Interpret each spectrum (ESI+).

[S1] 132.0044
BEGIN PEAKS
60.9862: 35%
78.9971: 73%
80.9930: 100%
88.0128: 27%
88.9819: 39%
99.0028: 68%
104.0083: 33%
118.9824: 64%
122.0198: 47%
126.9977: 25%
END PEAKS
Likely metal adduct ion. RT = 3.0 min

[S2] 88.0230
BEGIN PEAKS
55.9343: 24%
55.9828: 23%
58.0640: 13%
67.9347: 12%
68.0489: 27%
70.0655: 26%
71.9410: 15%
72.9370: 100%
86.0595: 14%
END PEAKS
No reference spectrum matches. No formula scored well. RT = 3.1 min

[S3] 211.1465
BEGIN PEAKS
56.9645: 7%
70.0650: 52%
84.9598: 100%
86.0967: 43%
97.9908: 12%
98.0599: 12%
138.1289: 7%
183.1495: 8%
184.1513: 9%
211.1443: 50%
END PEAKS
The ion is C11H19N2O2+. RT = 3.2 min

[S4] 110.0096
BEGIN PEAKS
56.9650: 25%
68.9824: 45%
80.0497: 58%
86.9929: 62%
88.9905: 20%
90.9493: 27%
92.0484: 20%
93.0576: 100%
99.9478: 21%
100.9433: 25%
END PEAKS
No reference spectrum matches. No formula scored well. RT = 3.2 min

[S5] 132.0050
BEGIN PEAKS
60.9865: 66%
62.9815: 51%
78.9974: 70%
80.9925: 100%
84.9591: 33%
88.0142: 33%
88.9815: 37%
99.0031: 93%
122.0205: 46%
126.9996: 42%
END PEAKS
Likely metal adduct ion. This scan alone may not settle the call. RT = 3.2 min

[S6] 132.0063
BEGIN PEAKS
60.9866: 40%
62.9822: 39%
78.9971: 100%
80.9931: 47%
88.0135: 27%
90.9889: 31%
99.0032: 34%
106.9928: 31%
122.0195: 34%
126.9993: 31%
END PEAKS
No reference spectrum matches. No formula scored well. RT = 3.3 min

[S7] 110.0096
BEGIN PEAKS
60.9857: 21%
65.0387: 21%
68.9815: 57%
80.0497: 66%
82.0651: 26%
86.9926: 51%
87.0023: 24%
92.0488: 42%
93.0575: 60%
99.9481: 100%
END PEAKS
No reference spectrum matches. No formula scored well. RT = 3.3 min

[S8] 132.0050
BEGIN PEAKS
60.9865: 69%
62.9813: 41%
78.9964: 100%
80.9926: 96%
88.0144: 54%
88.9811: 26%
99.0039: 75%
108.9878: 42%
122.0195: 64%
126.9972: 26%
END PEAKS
Likely metal adduct ion. RT = 3.4 min

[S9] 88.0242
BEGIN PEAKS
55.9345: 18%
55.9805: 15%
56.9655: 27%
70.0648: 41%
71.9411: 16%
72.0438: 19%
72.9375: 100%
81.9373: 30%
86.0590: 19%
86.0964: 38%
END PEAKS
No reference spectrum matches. No formula scored well. RT = 3.5 min

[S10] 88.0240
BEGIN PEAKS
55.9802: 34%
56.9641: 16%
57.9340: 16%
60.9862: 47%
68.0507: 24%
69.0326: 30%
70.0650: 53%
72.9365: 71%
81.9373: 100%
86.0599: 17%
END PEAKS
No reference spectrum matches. No formula scored well. RT = 3.6 min

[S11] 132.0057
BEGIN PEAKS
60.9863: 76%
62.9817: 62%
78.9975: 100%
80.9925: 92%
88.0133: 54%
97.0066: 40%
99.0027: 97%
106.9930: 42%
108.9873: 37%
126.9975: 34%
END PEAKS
Likely metal adduct ion. RT = 3.7 min

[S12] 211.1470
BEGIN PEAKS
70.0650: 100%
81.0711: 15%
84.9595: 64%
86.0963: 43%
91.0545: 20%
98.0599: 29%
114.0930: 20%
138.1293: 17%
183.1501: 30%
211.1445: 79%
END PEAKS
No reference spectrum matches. No formula scored well. Neutral losses: CO to 183.1501. Small ions: 91.0545 C7H7+. Commonly read as 91.0545 (benzyl or tropylium), though other structures fit. RT = 3.7 min

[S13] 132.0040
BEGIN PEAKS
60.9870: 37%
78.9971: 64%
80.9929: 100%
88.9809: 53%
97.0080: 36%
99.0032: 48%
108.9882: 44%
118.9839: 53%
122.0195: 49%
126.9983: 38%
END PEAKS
Likely metal adduct ion. RT = 3.8 min

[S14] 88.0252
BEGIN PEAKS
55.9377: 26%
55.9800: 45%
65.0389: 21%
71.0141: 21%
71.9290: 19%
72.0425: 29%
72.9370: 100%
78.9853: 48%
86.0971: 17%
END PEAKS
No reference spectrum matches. No formula scored well. RT = 3.8 min

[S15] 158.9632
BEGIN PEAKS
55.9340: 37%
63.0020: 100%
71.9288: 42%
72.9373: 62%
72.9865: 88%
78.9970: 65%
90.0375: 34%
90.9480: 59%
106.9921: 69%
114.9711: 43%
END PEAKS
Likely inorganic or metal-containing ion. RT = 4.0 min

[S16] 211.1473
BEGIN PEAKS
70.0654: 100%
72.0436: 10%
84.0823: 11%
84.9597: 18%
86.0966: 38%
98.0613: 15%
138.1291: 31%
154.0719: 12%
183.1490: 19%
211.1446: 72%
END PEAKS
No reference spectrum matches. No formula scored well. RT = 4.2 min

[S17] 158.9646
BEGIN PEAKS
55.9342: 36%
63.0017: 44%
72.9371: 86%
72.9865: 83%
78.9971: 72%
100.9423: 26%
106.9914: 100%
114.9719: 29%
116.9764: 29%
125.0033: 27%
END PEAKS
Likely inorganic or metal-containing ion. RT = 4.2 min

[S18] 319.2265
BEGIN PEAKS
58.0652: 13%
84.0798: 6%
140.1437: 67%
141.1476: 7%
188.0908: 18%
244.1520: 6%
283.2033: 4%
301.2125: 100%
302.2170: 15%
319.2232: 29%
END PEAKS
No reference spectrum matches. Formula candidates: C15H31N2O5+ 0.71. The first would be C15H30N2O5 as [M+H]+. Under C15H31N2O5+: assigned ions: 301.2125 C15H29N2O4+, 140.1437 C9H18N+, 58.0652 C3H8N+. Neutral losses: H2O to 301.2125. RT = 4.2 min

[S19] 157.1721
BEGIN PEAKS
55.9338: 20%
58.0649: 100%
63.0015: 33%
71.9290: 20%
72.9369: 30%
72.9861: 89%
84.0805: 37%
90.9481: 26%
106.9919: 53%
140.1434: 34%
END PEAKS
C9H21N2+; most likely C9H20N2 as [M+H]+. No structure assigned. Some main peaks are unassigned, so the spectrum may be mixed. RT = 4.2 min

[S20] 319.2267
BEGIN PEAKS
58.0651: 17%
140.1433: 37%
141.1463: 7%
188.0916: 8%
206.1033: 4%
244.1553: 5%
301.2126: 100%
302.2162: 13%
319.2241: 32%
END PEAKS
C15H31N2O5+; most likely C15H30N2O5 as [M+H]+. No structure assigned. RT = 4.2 min.
Ranked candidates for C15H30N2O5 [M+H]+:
  0.20 CC1(C)CC(NC(C=O)C(O)C(O)C(O)CO)CC(C)(C)N1 (in silico)
  0.80 something else
Fragment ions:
  m/z 58.0651 C3H8N+
  m/z 140.1433 C9H18N+ (C6H13NO5 lost)
  m/z 188.0916 C8H14NO4+ (C7H17NO lost)
  m/z 244.1553 C12H22NO4+ (C3H9NO lost)
  m/z 301.2126 C15H29N2O4+ (H2O lost)
  m/z 319.2241 C15H31N2O5+ precursor

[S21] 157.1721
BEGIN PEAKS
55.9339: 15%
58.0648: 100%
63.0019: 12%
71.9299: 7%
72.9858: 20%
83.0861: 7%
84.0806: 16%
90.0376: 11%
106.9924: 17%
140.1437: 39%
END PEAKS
C9H21N2+; most likely C9H20N2 as [M+H]+. No structure assigned. RT = 4.2 min.
Fragment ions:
  m/z 58.0648 C3H8N+ (C6H13N lost)
  m/z 83.0861 C6H11+ (C3H10N2 lost)
  m/z 84.0806 C5H10N+ (C4H11N lost)
  m/z 140.1437 C9H18N+ (NH3 lost)

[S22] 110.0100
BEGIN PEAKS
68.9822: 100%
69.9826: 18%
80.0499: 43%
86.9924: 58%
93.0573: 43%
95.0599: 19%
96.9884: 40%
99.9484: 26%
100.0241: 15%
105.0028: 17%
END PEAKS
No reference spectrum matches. No formula scored well. RT = 4.3 min

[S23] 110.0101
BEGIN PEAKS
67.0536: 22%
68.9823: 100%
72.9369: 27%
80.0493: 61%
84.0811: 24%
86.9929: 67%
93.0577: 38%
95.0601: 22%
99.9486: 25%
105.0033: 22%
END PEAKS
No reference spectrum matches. No formula scored well. RT = 4.3 min

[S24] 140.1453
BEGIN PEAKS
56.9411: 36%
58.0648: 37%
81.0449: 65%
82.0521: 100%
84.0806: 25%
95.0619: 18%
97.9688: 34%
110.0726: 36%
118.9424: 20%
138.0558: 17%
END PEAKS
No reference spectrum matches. No formula scored well. Neutral losses: C4H8 to 84.0806. RT = 4.3 min

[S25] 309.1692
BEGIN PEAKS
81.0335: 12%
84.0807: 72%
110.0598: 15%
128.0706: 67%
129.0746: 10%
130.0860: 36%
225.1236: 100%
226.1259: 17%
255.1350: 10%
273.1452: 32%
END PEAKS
Likely fructosyl-lysine, NC(CCCCNCC(=O)C(O)C(O)C(O)CO)C(=O)O (C12H24N2O7, [M+H]+). Class: Carboxylic acids and derivatives. RT = 4.5 min.
Ranked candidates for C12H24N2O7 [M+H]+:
  0.80 fructosyl-lysine, NC(CCCCNCC(=O)C(O)C(O)C(O)CO)C(=O)O
  0.20 something else
Fragment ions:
  m/z 81.0335 C5H5O+
  m/z 84.0807 C5H10N+
  m/z 110.0598 C6H8NO+ (C6H17NO6 lost)
  m/z 128.0706 C6H10NO2+ (C6H15NO5 lost)
  m/z 130.0860 C6H12NO2+ (piece *CCCCC(N)C(=O)O)
  m/z 225.1236 C11H17N2O3+ (CH8O4 lost)
  m/z 255.1350 C12H19N2O4+ (3 H2O lost)
  m/z 273.1452 C12H21N2O5+ (2 H2O lost)

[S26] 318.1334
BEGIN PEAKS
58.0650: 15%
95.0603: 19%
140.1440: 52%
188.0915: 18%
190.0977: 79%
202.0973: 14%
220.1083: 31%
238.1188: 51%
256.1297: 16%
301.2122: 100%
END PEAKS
Tentative composition C12H20N3O7+. This spectrum alone may not be enough to confirm it. RT = 4.6 min.
Ranked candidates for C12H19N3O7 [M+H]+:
  0.14 N-(1-Deoxy-1-fructosyl)histidine, O=C(O)C(Cc1c[nH]cn1)NCC1(O)OC(CO)C(O)C1O
  0.12 <small>D</small>-Fructose-<small>L</small>-histidine, O=C(O)C(Cc1cnc[nH]1)NCC(=O)C(O)C(O)C(O)CO
  0.03 O=C(O)C(Cc1cnc[nH]1)NCC1(O)OCC(O)C(O)C1O
  0.71 something else
Fragment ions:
  m/z 58.0650 C3H8N+
  m/z 95.0603 C5H7N2+
  m/z 140.1440 C9H18N+ (C3H2N2O7 lost)
  m/z 188.0915 C8H14NO4+ (C4H6N2O3 lost)
  m/z 190.0977 C10H12N3O+ (C2H8O6 lost)
  m/z 202.0973 C11H12N3O+ (CH8O6 lost)
  m/z 220.1083 C11H14N3O2+ (CH6O5 lost)
  m/z 238.1188 C11H16N3O3+ (CH4O4 lost)
  m/z 256.1297 C11H18N3O4+ (CH2O3 lost)

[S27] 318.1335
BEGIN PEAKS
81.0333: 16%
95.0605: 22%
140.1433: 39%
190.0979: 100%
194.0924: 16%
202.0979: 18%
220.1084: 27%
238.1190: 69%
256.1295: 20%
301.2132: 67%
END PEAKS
Tentative composition C12H20N3O7+. This spectrum alone may not be enough to confirm it. RT = 4.6 min.
Ranked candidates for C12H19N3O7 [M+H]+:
  0.14 N-(1-Deoxy-1-fructosyl)histidine, O=C(O)C(Cc1c[nH]cn1)NCC1(O)OC(CO)C(O)C1O
  0.12 <small>D</small>-Fructose-<small>L</small>-histidine, O=C(O)C(Cc1cnc[nH]1)NCC(=O)C(O)C(O)C(O)CO
  0.03 O=C(O)C(Cc1cnc[nH]1)NCC1(O)OCC(O)C(O)C1O
  0.71 something else
Fragment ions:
  m/z 81.0333 C5H5O+
  m/z 95.0605 C5H7N2+
  m/z 140.1433 C9H18N+ (C3H2N2O7 lost)
  m/z 190.0979 C10H12N3O+ (C2H8O6 lost)
  m/z 194.0924 C9H12N3O2+ (C3H8O5 lost)
  m/z 202.0979 C11H12N3O+ (CH8O6 lost)
  m/z 220.1084 C11H14N3O2+ (CH6O5 lost)
  m/z 238.1190 C11H16N3O3+ (CH4O4 lost)
  m/z 256.1295 C11H18N3O4+ (CH2O3 lost)

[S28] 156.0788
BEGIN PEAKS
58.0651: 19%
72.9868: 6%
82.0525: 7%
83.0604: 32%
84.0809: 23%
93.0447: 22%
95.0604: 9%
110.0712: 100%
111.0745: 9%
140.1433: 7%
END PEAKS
Tentatively histidine, NC(Cc1c[nH]cn1)C(=O)O (C6H9N3O2, [M+H]+). Class: Carboxylic acids and derivatives. RT = 4.6 min.
Ranked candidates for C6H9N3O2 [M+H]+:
  0.68 histidine, NC(Cc1c[nH]cn1)C(=O)O
  0.05 [2-amino-2-(1H-imidazol-5-yl)ethyl] formate, NC(COC=O)c1cnc[nH]1
  0.27 something else
Fragment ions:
  m/z 58.0651 C3H8N+ (C3H2N2O2 lost)
  m/z 83.0604 C4H7N2+ (C2H3NO2 lost)
  m/z 84.0809 C5H10N+ (CN2O2 lost)
  m/z 93.0447 C5H5N2+ (CH5NO2 lost)
  m/z 95.0604 C5H7N2+ (CH3NO2 lost)
  m/z 110.0712 C5H8N3+ (CH2O2 lost)

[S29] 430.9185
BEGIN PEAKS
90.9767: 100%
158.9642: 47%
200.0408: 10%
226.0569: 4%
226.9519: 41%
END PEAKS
Likely salt cluster ion: C6H6O12Na7+. RT = 4.7 min

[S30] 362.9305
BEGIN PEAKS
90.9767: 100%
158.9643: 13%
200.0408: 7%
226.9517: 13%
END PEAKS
Likely inorganic or metal-containing ion. RT = 4.7 min

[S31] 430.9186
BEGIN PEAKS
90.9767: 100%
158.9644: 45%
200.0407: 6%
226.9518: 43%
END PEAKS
Likely salt cluster ion: C6H6O12Na7+. RT = 4.7 min

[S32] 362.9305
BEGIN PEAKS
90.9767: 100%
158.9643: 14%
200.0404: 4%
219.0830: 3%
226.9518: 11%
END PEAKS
Likely inorganic or metal-containing ion. RT = 4.7 min

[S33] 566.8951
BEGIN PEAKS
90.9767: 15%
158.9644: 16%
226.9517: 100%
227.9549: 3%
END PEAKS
Likely inorganic or metal-containing ion. RT = 4.8 min

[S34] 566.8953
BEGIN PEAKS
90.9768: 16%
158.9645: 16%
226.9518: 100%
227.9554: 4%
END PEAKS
Likely inorganic or metal-containing ion. RT = 4.8 min

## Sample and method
Mass spectrometer: maXis
Preparation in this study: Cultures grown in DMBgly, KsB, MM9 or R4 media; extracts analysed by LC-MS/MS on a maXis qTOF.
Run type: medium control
Medium: MM9
Dataset: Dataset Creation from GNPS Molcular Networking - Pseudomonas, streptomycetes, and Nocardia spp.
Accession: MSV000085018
